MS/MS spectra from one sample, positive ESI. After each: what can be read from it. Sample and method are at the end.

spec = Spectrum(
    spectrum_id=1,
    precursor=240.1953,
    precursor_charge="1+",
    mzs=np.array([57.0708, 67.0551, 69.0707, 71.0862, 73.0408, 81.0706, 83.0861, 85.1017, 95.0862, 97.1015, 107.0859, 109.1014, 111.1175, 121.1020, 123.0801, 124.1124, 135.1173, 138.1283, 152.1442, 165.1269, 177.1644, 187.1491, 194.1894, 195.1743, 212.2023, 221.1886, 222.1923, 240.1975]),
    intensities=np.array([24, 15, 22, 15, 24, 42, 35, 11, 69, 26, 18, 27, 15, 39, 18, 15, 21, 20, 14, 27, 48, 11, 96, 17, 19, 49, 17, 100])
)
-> Composition C14H26NO2+; not identified further. This ion alone may not settle the call. Estimated probability 0.98. RT 824 s. Energy setting: 30.
Annotated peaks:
240.1975: precursor
212.2023: C13H26NO+ (CO lost)
195.1743: C13H23O+ (CH3NO lost)
187.1491: C14H19+ (2 H2O + NH3 lost)
177.1644: C13H21+ (CH5NO2 lost)
152.1442: C10H18N+ (C4H8O2 lost)
138.1283: C9H16N+
135.1173: C10H15+
124.1124: C8H14N+
123.0801: C8H11O+
121.1020: C9H13+
111.1175: C8H15+
109.1014: C8H13+
107.0859: C8H11+
97.1015: C7H13+
95.0862: C7H11+
85.1017: C6H13+
83.0861: C6H11+
81.0706: C6H9+
71.0862: C5H11+
69.0707: C5H9+
67.0551: C5H7+
57.0708: C4H9+

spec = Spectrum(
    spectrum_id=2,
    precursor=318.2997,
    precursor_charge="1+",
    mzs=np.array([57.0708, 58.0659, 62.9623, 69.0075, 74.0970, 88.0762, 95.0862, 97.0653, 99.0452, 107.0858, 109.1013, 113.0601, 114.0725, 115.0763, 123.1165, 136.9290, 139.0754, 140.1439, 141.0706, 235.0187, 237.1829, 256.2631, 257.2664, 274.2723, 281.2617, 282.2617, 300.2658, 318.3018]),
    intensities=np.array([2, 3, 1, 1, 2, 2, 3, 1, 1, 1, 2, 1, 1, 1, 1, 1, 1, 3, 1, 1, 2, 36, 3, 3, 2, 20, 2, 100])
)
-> Composition C18H40NO3+; not identified further. RT 824 s. Energy setting: 30.

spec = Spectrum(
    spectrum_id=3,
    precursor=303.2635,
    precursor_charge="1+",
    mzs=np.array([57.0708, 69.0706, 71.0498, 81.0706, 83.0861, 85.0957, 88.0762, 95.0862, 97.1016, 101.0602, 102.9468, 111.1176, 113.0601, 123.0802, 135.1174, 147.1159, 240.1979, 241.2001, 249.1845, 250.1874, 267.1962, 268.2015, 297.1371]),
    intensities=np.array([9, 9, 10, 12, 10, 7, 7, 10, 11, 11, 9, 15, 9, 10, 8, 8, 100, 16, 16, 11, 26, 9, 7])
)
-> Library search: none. No confident formula. Fragments with one fitting formula: 111.1176 C8H15+, 101.0602 C5H9O2+, 97.1016 C7H13+, 95.0862 C7H11+, 88.0762 C4H10NO+, 83.0861 C6H11+, 81.0706 C6H9+, 71.0498 C4H7O+, 69.0706 C5H9+. RT 825 s. Energy setting: 30.

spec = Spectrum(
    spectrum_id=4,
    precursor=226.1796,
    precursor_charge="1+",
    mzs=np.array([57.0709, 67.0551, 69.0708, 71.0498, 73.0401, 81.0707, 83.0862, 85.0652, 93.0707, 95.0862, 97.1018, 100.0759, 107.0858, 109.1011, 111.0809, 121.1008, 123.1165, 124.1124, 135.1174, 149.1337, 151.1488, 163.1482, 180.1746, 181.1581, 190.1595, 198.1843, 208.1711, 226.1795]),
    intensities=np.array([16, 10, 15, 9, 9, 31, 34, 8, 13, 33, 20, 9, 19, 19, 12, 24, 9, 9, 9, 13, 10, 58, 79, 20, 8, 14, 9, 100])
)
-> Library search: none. No confident formula. Losses from the precursor: H2O to 208.1711, CH3NO to 181.1581, CH2O2 to 180.1746, C2H5NO2 to 151.1488. Fragments with one fitting formula: 163.1482 C12H19+, 151.1488 C11H19+, 135.1174 C10H15+, 124.1124 C8H14N+, 111.0809 C7H11O+, 109.1011 C8H13+, 107.0858 C8H11+, 100.0759 C5H10NO+, 97.1018 C7H13+, 95.0862 C7H11+, 93.0707 C7H9+, 85.0652 C5H9O+, 83.0862 C6H11+, 71.0498 C4H7O+. RT 825 s. Energy setting: 30.

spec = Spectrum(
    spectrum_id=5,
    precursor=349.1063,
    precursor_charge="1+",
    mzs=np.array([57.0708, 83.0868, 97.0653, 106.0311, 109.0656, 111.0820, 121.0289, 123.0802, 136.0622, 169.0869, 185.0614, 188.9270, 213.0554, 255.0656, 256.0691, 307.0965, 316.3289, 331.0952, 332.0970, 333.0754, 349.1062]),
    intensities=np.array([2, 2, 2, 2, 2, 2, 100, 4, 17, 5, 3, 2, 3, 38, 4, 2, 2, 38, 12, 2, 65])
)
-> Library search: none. No confident formula. Fragments with one fitting formula: 169.0869 C9H13O3+, 136.0622 C5H6N5+. Commonly read as 136.0622 (protonated adenine), though other structures fit. RT 825 s. Energy setting: 30.

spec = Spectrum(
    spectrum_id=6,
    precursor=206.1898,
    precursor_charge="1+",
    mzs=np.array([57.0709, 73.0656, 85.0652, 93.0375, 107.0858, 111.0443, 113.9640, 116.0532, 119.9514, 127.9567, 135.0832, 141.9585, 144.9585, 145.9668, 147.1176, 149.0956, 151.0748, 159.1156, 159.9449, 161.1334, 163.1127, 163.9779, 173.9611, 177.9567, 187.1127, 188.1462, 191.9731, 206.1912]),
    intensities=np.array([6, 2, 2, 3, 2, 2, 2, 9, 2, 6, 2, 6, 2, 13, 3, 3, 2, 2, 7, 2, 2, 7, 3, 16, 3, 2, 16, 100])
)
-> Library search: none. No confident formula. Losses from the precursor: C2H7N to 161.1334, C3H9N to 147.1176. Fragments with one fitting formula: 161.1334 C12H17+, 147.1176 C11H15+, 107.0858 C8H11+. RT 826 s. Energy setting: 30.

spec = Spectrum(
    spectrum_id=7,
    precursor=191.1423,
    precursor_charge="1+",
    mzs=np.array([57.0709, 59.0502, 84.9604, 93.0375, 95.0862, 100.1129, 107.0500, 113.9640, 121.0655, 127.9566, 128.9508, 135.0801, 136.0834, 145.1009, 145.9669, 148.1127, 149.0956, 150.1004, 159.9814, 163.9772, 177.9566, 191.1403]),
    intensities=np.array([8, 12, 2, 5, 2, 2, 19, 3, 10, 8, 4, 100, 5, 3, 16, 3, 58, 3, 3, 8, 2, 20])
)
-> Composition C13H19O+; not identified further. This scan alone may not settle the call. Estimated probability 0.98. RT 827 s. Energy setting: 30.
Annotated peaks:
135.0801: C9H11O+ (C4H8 lost)
121.0655: C8H9O+ (C5H10 lost)
107.0500: C7H7O+ (C6H12 lost)
59.0502: C3H7O+
57.0709: C4H9+

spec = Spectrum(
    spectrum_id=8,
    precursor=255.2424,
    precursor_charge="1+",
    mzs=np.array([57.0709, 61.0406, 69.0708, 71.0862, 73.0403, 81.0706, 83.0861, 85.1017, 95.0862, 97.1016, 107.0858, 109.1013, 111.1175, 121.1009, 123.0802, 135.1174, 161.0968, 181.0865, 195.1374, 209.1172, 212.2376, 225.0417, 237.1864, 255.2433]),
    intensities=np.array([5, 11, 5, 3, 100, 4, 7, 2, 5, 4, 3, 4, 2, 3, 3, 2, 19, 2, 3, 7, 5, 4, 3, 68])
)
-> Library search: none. Ranked ion formulas (unconfirmed): C15H31N2O+ 0.63. If right, neutral C15H30N2O, [M+H]+. If C15H31N2O+: fragment formulas: 212.2376 C14H30N+, 97.1016 C7H13+, 95.0862 C7H11+, 83.0861 C6H11+, 73.0403 C2H5N2O+, 69.0708 C5H9+, 57.0709 C4H9+. RT 827 s. Energy setting: 30.

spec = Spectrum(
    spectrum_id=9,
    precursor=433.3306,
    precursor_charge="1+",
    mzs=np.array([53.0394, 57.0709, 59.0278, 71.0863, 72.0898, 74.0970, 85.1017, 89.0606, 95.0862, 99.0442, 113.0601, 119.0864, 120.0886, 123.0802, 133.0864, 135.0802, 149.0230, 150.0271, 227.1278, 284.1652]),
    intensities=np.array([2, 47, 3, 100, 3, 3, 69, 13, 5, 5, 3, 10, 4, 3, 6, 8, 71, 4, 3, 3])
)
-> Ion C27H45O4+, likely [M+H]+ of C27H44O4; structure open. Likely class: Benzene and substituted derivatives. Estimated probability 0.90. RT 828 s. Energy setting: 30.
Chance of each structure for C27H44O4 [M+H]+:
14% CC(C)CCCCCCCOC(=O)c1ccccc1C(=O)OCCCCCCC(C)C
9% 2-O-decyl 1-O-nonyl benzene-1,2-dicarboxylate, CCCCCCCCCCOC(=O)c1ccccc1C(=O)OCCCCCCCCC
77% none of these
Annotated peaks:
149.0230: C8H5O3+
135.0802: C9H11O+
119.0864: C9H11+
99.0442: C5H7O2+
95.0862: C7H11+
85.1017: C6H13+
71.0863: C5H11+
57.0709: C4H9+

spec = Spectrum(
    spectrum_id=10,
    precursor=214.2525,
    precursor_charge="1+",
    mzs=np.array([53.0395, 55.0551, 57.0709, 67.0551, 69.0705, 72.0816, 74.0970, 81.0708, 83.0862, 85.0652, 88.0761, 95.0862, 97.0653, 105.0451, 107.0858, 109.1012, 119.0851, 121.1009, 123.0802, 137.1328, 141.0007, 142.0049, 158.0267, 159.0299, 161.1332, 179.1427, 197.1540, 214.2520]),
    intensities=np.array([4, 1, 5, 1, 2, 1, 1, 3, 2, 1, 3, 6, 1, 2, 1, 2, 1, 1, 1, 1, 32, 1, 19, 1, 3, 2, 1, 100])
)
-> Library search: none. No confident formula. RT 828 s. Energy setting: 30.

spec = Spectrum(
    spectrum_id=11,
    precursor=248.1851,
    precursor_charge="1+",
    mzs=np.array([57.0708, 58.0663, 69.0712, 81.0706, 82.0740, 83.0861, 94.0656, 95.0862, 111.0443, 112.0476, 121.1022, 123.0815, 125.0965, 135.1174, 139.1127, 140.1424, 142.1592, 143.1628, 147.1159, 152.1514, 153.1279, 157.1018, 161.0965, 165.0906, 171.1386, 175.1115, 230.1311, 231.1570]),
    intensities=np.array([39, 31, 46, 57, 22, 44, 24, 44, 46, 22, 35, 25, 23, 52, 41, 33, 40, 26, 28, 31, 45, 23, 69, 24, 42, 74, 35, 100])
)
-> Tentative composition C12H26NO4+. Estimated probability 0.81. RT 828 s. Energy setting: 30.
Annotated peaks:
171.1386: C10H19O2+ (C2H7NO2 lost)
153.1279: C10H17O+ (C2H9NO3 lost)
142.1592: C9H20N+
139.1127: C9H15O+
135.1174: C10H15+
125.0965: C8H13O+
123.0815: C8H11O+
121.1022: C9H13+
111.0443: C6H7O2+
95.0862: C7H11+
94.0656: C6H8N+
83.0861: C6H11+
81.0706: C6H9+
58.0663: C3H8N+
57.0708: C4H9+

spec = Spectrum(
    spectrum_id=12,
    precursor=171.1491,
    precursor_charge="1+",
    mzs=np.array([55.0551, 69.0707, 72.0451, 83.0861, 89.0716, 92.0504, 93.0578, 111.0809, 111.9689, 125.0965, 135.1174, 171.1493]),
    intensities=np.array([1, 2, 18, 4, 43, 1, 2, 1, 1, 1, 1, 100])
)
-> [M+H]+ of C9H18N2O; best candidate, uncertain: 3-Cyclohexyl-1,1-dimethylurea, CN(C)C(=O)NC1CCCCC1. Estimated probability 0.65. RT 829 s. Energy setting: 30.
Chance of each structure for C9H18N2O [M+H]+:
65% 3-Cyclohexyl-1,1-dimethylurea, CN(C)C(=O)NC1CCCCC1
35% none of these
Annotated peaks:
171.1493: precursor
89.0716: C3H9N2O+ (C6H10 lost)
83.0861: C6H11+ (C3H8N2O lost)
72.0451: C3H6NO+ (C6H13N lost)
69.0707: C5H9+

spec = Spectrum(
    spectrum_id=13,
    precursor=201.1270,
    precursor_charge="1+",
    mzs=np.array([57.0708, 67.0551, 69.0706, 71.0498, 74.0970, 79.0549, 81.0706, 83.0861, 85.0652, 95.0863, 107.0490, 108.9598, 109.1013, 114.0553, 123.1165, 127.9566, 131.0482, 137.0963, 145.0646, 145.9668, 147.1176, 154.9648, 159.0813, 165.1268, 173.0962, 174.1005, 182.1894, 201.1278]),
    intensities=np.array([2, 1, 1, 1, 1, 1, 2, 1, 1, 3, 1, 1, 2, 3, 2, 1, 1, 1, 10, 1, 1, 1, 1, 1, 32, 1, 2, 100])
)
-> Tentative composition C14H17O+. Estimated probability 0.87. RT 829 s. Energy setting: 30.
Annotated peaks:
201.1278: precursor
173.0962: C12H13O+ (C2H4 lost)
145.0646: C10H9O+ (C4H8 lost)
109.1013: C8H13+ (C6H4O lost)
107.0490: C7H7O+ (C7H10 lost)
95.0863: C7H11+
81.0706: C6H9+
79.0549: C6H7+
57.0708: C4H9+

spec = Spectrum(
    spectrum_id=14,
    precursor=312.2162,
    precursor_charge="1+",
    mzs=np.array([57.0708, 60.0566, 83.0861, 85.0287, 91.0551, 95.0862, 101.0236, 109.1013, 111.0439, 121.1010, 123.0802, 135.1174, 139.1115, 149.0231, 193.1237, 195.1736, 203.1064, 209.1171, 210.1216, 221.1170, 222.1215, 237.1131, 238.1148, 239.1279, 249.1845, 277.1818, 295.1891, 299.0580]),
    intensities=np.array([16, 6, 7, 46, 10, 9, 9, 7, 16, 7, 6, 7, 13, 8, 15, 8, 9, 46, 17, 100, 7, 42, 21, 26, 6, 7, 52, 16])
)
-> Ion C17H30NO4+, likely [M+NH4]+ of C17H26O4; structure open. RT 829 s. Energy setting: 30.

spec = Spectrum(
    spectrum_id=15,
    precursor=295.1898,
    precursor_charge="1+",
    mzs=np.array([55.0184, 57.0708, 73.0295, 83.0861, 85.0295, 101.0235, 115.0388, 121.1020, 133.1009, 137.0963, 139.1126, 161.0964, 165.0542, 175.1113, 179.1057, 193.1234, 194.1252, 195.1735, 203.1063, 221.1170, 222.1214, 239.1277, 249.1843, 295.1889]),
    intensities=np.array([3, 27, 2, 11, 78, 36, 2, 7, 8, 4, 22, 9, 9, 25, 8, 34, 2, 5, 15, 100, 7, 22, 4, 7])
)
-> Ion C17H27O4+, likely [M+H]+ of C17H26O4; structure open. Estimated probability 0.88. RT 829 s. Energy setting: 30.
Annotated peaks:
295.1889: precursor
193.1234: C12H17O2+
161.0964: C11H13O+
139.1126: C9H15O+
133.1009: C10H13+
121.1020: C9H13+
101.0235: C4H5O3+
85.0295: C4H5O2+
83.0861: C6H11+
57.0708: C4H9+

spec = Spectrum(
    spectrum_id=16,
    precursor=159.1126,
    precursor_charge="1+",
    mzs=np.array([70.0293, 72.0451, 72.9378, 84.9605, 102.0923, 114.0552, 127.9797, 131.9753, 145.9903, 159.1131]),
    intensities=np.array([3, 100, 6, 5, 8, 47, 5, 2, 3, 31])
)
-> [M+H]+ of C7H14N2O2; best candidate, uncertain: N,N-dimethylmorpholine-4-carboxamide, CN(C)C(=O)N1CCOCC1. Estimated probability 0.55. RT 829 s. Energy setting: 30.
Chance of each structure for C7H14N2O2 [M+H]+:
55% N,N-dimethylmorpholine-4-carboxamide, CN(C)C(=O)N1CCOCC1
45% none of these
Annotated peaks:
159.1131: precursor
114.0552: C5H8NO2+ (C2H7N lost)
102.0923: C5H12NO+ (C2H3NO lost)
72.0451: C3H6NO+ (C4H9NO lost)

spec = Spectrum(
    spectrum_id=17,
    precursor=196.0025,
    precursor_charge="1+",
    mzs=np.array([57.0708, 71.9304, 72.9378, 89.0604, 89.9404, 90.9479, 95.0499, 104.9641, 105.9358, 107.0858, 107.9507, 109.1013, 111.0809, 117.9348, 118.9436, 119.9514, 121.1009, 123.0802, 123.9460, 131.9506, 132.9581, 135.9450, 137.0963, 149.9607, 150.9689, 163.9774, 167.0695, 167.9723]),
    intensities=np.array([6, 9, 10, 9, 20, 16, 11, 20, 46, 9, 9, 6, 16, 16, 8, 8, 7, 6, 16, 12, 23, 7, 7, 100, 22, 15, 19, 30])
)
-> Likely inorganic or metal-containing ion. Estimated probability 0.80. RT 830 s. Energy setting: 30.

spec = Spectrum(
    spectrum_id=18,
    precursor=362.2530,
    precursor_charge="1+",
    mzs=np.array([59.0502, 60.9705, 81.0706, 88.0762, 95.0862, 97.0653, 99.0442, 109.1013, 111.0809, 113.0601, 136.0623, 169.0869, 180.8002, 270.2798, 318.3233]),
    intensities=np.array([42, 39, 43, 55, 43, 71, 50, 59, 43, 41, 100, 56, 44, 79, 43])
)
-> Tentative composition C18H36NO6+. Estimated probability 0.79. RT 830 s. Energy setting: 30.
Chance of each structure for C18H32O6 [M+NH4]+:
5% FA 18:2+4O, CCC(O)C1CC(O)C(C=CC(O)CCCCCCCC(=O)O)O1
4% CCOC(=O)C1OC2(CC(O)C(C)C(C(C)C)O2)C(C)C(O)C1C
91% none of these
Annotated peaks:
169.0869: C9H13O3+
113.0601: C6H9O2+
111.0809: C7H11O+
109.1013: C8H13+
99.0442: C5H7O2+
97.0653: C6H9O+
95.0862: C7H11+
88.0762: C4H10NO+
81.0706: C6H9+
59.0502: C3H7O+

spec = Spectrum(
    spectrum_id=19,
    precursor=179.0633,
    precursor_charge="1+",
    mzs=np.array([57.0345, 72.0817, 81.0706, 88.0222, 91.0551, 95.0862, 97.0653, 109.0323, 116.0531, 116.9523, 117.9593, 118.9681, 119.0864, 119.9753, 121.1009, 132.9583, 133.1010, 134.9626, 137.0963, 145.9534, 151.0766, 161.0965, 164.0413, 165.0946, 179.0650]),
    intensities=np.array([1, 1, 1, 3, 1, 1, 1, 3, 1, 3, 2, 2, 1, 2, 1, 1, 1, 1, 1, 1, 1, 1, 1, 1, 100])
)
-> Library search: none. No confident formula. Fragments with one fitting formula: 119.0864 C9H11+, 91.0551 C7H7+. Commonly read as 91.0551 (benzyl or tropylium), though other structures fit. RT 831 s. Energy setting: 30.

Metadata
Organism or sample type: Homo sapiens
Instrument: Agilent 6545 QTOF
Genotype: KDM2B knockdown (shKDM2B)
Material: breast cancer cells
Strain: MDA-MB-231
Extract: 80% methanol
Sample: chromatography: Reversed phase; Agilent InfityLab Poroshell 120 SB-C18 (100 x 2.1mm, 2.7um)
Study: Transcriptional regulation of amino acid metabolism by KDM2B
